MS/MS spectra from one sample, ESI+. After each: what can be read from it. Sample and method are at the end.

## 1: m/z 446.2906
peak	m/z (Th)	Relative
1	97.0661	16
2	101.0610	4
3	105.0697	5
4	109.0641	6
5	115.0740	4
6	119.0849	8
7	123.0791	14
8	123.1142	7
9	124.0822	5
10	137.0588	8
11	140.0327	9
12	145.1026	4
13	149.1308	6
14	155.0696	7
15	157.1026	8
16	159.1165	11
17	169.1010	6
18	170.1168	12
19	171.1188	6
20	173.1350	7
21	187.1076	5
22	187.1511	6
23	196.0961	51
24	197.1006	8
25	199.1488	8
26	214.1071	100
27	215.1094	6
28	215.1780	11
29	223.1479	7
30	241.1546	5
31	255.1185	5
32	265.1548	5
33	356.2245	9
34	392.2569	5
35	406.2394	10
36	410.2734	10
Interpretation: Tentative composition C26H40NO5+. Retention 5.0 min.
Peak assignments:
105.0697 = C8H9+
109.0641 = C7H9O+
115.0740 = C6H11O2+
119.0849 = C9H11+
137.0588 = C8H9O2+
155.0696 = C8H11O3+
159.1165 = C12H15+
169.1010 = C13H13+
170.1168 = C9H16NO2+
196.0961 = C10H14NO3+
214.1071 = C10H16NO4+
215.1780 = C16H23+
223.1479 = C17H19+
392.2569 = C26H34NO2+ (3 H2O lost)

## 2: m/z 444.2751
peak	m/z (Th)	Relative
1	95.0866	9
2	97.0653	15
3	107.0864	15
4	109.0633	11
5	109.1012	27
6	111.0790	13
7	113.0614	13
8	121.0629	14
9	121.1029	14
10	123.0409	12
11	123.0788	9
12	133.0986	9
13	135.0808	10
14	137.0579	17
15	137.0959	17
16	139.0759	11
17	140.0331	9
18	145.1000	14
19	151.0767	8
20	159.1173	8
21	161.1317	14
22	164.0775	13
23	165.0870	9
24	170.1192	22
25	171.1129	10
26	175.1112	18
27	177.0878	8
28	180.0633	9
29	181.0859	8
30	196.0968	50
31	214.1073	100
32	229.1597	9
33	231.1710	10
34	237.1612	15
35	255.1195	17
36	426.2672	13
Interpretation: Tentative composition C26H38NO5+. Retention 5.4 min.
Peak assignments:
97.0653 = C6H9O+
109.1012 = C8H13+
135.0808 = C9H11O+
137.0959 = C9H13O+
145.1000 = C11H13+
161.1317 = C12H17+
175.1112 = C12H15O+
181.0859 = C10H13O3+
196.0968 = C10H14NO3+
214.1073 = C10H16NO4+

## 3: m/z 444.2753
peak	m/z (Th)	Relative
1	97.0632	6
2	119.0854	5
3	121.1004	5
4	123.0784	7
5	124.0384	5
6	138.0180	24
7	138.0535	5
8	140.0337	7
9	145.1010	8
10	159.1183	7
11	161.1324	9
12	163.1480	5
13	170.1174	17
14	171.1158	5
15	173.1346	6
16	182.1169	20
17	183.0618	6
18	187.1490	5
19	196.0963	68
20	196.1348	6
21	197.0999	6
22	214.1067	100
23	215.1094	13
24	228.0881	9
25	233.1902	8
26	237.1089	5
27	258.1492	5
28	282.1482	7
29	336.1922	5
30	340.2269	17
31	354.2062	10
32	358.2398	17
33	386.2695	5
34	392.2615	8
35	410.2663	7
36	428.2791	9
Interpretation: Tentative composition C26H38NO5+. Retention 5.5 min.
Peak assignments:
119.0854 = C9H11+
121.1004 = C9H13+
124.0384 = C6H6NO2+
138.0180 = C6H4NO3+
138.0535 = C7H8NO2+
140.0337 = C6H6NO3+
145.1010 = C11H13+
161.1324 = C12H17+
163.1480 = C12H19+
170.1174 = C9H16NO2+
171.1158 = C13H15+
182.1169 = C10H16NO2+
196.0963 = C10H14NO3+
214.1067 = C10H16NO4+
282.1482 = C18H20NO2+ (C8H18O3 lost)
340.2269 = C22H30NO2+ (C4H8O3 lost)
354.2062 = C22H28NO3+ (C4H10O2 lost)

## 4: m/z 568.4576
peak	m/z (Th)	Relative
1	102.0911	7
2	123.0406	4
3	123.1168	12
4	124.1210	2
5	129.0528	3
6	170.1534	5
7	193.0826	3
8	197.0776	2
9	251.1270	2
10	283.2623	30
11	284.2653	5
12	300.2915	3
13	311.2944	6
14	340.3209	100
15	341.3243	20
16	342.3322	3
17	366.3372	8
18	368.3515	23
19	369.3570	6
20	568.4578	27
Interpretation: Likely formula C33H61NO6 ([M+H]+, ion C33H62NO6+). A better scan would help confirm this. Retention 5.7 min.
Possible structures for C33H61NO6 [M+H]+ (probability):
CCCCCCCCCCCCCCCCCC(=O)OCCN1C(C)(C)CC(OC(=O)CCC(=O)O)CC1(C)C (in silico), p=0.15
other, p=0.85
Peak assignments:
102.0911 = C5H12NO+
123.1168 = C9H15+
170.1534 = C10H20NO+
283.2623 = C18H35O2+
311.2944 = C20H39O2+
340.3209 = C21H42NO2+
368.3515 = C23H46NO2+
568.4578 = C33H62NO6+ precursor

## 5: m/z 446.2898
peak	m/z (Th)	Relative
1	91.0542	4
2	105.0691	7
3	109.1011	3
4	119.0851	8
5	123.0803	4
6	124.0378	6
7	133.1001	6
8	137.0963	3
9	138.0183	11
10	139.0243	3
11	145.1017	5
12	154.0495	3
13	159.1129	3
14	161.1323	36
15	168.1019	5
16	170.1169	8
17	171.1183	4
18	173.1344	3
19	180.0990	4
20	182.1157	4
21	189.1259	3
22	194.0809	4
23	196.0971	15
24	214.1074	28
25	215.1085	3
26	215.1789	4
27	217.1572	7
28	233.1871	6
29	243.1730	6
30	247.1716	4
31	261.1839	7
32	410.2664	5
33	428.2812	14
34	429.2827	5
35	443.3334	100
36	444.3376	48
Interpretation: Tentative composition C26H40NO5+. Much of the strong signal is not assigned to this ion. Retention 5.8 min.

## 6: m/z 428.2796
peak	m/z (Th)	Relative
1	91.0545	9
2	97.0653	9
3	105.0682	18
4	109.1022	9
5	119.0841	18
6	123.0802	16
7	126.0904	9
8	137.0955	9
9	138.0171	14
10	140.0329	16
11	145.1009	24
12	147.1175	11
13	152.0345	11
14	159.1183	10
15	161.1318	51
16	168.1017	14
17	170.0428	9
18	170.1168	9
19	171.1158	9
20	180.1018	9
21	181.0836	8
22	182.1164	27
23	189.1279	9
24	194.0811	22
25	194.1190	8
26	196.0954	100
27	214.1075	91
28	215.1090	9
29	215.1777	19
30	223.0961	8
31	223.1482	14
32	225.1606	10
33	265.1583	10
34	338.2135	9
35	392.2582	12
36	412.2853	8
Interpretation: Likely formula C26H37NO4 ([M+H]+, ion C26H38NO4+). A better scan would help confirm this. Retention 5.8 min.
Peak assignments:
91.0545 = C7H7+
97.0653 = C6H9O+
119.0841 = C9H11+
126.0904 = C7H12NO+
137.0955 = C9H13O+
138.0171 = C6H4NO3+
140.0329 = C6H6NO3+
145.1009 = C11H13+
152.0345 = C7H6NO3+
161.1318 = C12H17+
168.1017 = C9H14NO2+
170.1168 = C9H16NO2+
171.1158 = C13H15+
180.1018 = C10H14NO2+
182.1164 = C10H16NO2+
194.0811 = C10H12NO3+
196.0954 = C10H14NO3+
214.1075 = C10H16NO4+
215.1777 = C16H23+
223.0961 = C12H15O4+
223.1482 = C17H19+
265.1583 = C19H21O+ (C7H17NO3 lost)
392.2582 = C26H34NO2+ (2 H2O lost)

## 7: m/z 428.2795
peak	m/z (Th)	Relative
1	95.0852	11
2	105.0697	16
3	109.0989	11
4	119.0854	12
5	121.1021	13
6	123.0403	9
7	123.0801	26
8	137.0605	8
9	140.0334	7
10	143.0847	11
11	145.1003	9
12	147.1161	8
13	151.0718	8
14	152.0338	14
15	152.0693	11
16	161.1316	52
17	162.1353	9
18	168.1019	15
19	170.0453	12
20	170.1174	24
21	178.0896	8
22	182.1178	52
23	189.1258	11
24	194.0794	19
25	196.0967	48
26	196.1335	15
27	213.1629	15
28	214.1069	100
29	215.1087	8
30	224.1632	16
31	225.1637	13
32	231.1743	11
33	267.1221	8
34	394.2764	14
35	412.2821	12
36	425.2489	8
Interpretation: Likely formula C26H37NO4 ([M+H]+, ion C26H38NO4+). Retention 5.8 min.
Peak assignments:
95.0852 = C7H11+
105.0697 = C8H9+
119.0854 = C9H11+
140.0334 = C6H6NO3+
143.0847 = C11H11+
145.1003 = C11H13+
147.1161 = C11H15+
152.0338 = C7H6NO3+
152.0693 = C8H10NO2+
161.1316 = C12H17+
168.1019 = C9H14NO2+
170.1174 = C9H16NO2+
182.1178 = C10H16NO2+
189.1258 = C13H17O+
196.0967 = C10H14NO3+
196.1335 = C11H18NO2+
213.1629 = C16H21+
214.1069 = C10H16NO4+
224.1632 = C13H22NO2+
225.1637 = C17H21+
231.1743 = C16H23O+ (C10H15NO3 lost)

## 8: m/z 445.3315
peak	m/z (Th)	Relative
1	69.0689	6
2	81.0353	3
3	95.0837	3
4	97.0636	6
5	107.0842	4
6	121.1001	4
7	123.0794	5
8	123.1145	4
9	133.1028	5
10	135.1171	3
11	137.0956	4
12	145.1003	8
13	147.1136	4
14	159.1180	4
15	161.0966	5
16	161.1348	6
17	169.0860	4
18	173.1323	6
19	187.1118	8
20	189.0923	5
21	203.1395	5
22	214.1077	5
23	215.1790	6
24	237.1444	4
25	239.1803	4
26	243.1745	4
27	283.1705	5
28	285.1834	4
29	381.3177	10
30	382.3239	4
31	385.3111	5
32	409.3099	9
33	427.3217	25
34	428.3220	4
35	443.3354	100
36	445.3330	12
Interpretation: Tentative composition C28H45O4+. A better scan would help confirm this. Much of the strong signal is not assigned to this ion. Retention 5.9 min.

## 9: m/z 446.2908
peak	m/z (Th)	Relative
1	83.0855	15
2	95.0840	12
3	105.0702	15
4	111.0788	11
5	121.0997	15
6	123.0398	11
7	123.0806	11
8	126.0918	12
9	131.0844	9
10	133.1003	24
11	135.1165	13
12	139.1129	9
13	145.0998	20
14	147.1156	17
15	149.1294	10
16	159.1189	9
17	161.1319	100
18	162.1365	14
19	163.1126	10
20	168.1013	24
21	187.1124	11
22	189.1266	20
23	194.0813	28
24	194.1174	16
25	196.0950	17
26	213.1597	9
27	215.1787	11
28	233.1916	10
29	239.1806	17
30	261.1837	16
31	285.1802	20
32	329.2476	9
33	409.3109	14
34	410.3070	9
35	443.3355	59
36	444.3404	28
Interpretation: Tentative composition C26H40NO5+. Retention 5.9 min.
Peak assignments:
83.0855 = C6H11+
105.0702 = C8H9+
126.0918 = C7H12NO+
131.0844 = C10H11+
133.1003 = C10H13+
135.1165 = C10H15+
145.0998 = C11H13+
147.1156 = C11H15+
161.1319 = C12H17+
168.1013 = C9H14NO2+
189.1266 = C13H17O+
194.0813 = C10H12NO3+
194.1174 = C11H16NO2+
215.1787 = C16H23+
261.1837 = C17H25O2+ (C9H15NO3 lost)
329.2476 = C22H33O2+ (C4H7NO3 lost)

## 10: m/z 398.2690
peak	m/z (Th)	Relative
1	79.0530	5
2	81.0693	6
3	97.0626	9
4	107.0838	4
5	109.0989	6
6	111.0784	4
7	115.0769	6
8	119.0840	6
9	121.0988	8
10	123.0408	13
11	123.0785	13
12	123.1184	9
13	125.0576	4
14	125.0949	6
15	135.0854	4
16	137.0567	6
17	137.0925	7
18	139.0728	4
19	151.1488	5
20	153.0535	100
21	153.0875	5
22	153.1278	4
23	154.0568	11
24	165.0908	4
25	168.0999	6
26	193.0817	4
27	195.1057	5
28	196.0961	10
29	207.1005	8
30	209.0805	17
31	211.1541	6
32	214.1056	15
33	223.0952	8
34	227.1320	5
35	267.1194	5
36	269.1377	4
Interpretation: Tentative composition C25H36NO3+. Retention 6.1 min.
Peak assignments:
79.0530 = C6H7+
81.0693 = C6H9+
125.0949 = C8H13O+
153.0535 = C8H9O3+
153.1278 = C10H17O+
165.0908 = C10H13O2+
196.0961 = C10H14NO3+
207.1005 = C12H15O3+ (C13H21N lost)

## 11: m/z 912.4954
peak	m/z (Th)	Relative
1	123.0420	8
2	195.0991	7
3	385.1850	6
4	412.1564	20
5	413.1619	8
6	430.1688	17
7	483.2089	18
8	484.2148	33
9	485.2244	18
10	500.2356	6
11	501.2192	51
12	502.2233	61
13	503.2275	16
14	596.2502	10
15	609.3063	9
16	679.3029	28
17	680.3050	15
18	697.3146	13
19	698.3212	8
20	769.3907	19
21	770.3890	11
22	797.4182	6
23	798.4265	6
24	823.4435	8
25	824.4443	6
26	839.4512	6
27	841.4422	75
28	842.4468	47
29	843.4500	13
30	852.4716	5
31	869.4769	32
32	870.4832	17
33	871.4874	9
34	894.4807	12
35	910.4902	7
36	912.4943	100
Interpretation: Neutral losses: H2O to 894.4807, C2H2O to 870.4832. Retention 6.2 min.

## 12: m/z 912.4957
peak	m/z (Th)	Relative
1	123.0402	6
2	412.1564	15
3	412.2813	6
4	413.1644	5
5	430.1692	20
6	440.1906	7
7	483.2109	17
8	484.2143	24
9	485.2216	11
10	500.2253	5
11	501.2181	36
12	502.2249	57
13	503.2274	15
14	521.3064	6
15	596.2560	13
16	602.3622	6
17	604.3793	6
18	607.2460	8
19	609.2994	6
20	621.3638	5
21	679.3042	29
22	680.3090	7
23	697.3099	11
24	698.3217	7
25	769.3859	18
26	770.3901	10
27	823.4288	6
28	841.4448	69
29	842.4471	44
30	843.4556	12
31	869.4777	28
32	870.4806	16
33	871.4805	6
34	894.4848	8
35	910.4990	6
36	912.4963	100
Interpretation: Neutral losses: H2O to 894.4848, C2H2O to 870.4806. Retention 6.3 min.

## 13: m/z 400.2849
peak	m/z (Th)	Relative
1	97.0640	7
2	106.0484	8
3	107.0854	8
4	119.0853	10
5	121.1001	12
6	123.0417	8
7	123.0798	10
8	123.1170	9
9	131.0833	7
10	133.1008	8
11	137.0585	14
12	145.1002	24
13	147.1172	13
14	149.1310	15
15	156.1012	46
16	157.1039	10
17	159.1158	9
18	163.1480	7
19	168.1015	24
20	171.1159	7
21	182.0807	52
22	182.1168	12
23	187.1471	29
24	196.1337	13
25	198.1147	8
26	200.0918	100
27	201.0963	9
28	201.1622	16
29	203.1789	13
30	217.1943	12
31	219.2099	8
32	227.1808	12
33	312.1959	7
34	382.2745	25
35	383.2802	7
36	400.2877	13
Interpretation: Likely formula C25H37NO3 ([M+H]+, ion C25H38NO3+). Retention 6.3 min.
Possible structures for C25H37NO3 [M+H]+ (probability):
CC=C(C)C1C(C)=CC2CCCC(C)C2C1C(=O)C1=C(O)C(C(C)C)N(C)C1=O, p=0.30
CC=C(C)C1C(C)=CC2CCCC(C)C2C1C(O)=C1C(=O)NC(C(C)CC)C1=O (in silico), p=0.04
other, p=0.66
Peak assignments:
97.0640 = C6H9O+
107.0854 = C8H11+
119.0853 = C9H11+
121.1001 = C9H13+
123.1170 = C9H15+
133.1008 = C10H13+
137.0585 = C8H9O2+
145.1002 = C11H13+
147.1172 = C11H15+
149.1310 = C11H17+
156.1012 = C8H14NO2+
159.1158 = C12H15+
163.1480 = C12H19+
168.1015 = C9H14NO2+
171.1159 = C13H15+
182.0807 = C9H12NO3+
182.1168 = C10H16NO2+
187.1471 = C14H19+
201.1622 = C15H21+ (C10H17NO3 lost)
203.1789 = C15H23+ (C10H15NO3 lost)
217.1943 = C16H25+ (C9H13NO3 lost)
219.2099 = C16H27+ (C9H11NO3 lost)
312.1959 = C20H26NO2+ (C5H12O lost)
400.2877 = C25H38NO3+ precursor

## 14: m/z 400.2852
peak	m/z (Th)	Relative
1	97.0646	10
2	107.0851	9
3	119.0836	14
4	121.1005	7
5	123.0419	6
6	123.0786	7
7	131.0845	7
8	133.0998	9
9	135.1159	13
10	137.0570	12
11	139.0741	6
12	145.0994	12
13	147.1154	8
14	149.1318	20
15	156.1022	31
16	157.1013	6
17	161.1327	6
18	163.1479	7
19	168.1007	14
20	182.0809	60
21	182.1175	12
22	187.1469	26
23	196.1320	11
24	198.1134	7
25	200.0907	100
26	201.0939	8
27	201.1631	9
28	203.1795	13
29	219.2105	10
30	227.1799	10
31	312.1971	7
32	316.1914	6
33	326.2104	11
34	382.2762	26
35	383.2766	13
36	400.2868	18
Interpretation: Likely formula C25H37NO3 ([M+H]+, ion C25H38NO3+). Retention 6.3 min.
Possible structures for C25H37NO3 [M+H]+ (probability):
CC=C(C)C1C(C)=CC2CCCC(C)C2C1C(=O)C1=C(O)C(C(C)C)N(C)C1=O, p=0.30
CC=C(C)C1C(C)=CC2CCCC(C)C2C1C(O)=C1C(=O)NC(C(C)CC)C1=O (in silico), p=0.04
other, p=0.66
Peak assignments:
97.0646 = C6H9O+
107.0851 = C8H11+
121.1005 = C9H13+
131.0845 = C10H11+
133.0998 = C10H13+
135.1159 = C10H15+
139.0741 = C8H11O2+
147.1154 = C11H15+
149.1318 = C11H17+
156.1022 = C8H14NO2+
157.1013 = C12H13+
161.1327 = C12H17+
163.1479 = C12H19+
168.1007 = C9H14NO2+
182.0809 = C9H12NO3+
182.1175 = C10H16NO2+
187.1469 = C14H19+
196.1320 = C11H18NO2+
201.1631 = C15H21+ (C10H17NO3 lost)
203.1795 = C15H23+ (C10H15NO3 lost)
219.2105 = C16H27+ (C9H11NO3 lost)
326.2104 = C21H28NO2+ (C4H10O lost)
400.2868 = C25H38NO3+ precursor

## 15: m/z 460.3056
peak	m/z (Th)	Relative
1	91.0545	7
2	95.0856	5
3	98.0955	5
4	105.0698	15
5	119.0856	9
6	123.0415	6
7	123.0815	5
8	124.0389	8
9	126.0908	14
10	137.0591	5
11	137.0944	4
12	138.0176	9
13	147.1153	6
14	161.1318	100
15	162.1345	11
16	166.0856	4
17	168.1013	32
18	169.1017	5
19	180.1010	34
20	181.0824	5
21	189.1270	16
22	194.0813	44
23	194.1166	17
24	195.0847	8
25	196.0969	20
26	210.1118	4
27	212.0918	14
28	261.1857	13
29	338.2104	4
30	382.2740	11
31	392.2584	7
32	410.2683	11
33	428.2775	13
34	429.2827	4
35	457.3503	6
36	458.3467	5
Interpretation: Tentative composition C27H42NO5+. Retention 6.4 min.
Peak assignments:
91.0545 = C7H7+
95.0856 = C7H11+
98.0955 = C6H12N+
105.0698 = C8H9+
119.0856 = C9H11+
124.0389 = C6H6NO2+
126.0908 = C7H12NO+
137.0591 = C8H9O2+
138.0176 = C6H4NO3+
147.1153 = C11H15+
161.1318 = C12H17+
166.0856 = C9H12NO2+
168.1013 = C9H14NO2+
180.1010 = C10H14NO2+
189.1270 = C13H17O+
194.0813 = C10H12NO3+
194.1166 = C11H16NO2+
196.0969 = C10H14NO3+
210.1118 = C11H16NO3+
212.0918 = C10H14NO4+
382.2740 = C25H36NO2+ (C2H6O3 lost)
392.2584 = C26H34NO2+ (CH8O3 lost)
410.2683 = C26H36NO3+ (CH6O2 lost)
428.2775 = C26H38NO4+ (CH4O lost)

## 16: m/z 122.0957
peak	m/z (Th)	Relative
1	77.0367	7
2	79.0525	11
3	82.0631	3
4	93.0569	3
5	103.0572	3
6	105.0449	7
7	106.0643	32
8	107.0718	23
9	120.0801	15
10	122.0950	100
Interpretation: Likely formula C8H11N ([M+H]+, ion C8H12N+). Retention 6.5 min.
Possible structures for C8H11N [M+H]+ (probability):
2,4,6-Trimethylpyridine, Cc1cc(C)nc(C)c1, p=0.21
3,5-Xylidine, Cc1cc(C)cc(N)c1, p=0.04
2,3-Xylidine, Cc1cccc(N)c1C, p=0.03
2,4-Dimethylaniline, Cc1ccc(N)c(C)c1, p=0.03
other, p=0.69
Peak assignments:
106.0643 = C7H8N+ (CH4 lost)
107.0718 = C7H9N+•
122.0950 = C8H12N+ precursor

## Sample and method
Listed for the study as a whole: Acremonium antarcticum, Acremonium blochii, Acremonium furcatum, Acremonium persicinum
MS platform: impact HD
Preparation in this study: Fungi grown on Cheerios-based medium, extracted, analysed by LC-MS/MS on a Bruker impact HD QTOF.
Method: LC-MS/MS, Bruker impact HD
Medium: Cheerios-based medium
Study: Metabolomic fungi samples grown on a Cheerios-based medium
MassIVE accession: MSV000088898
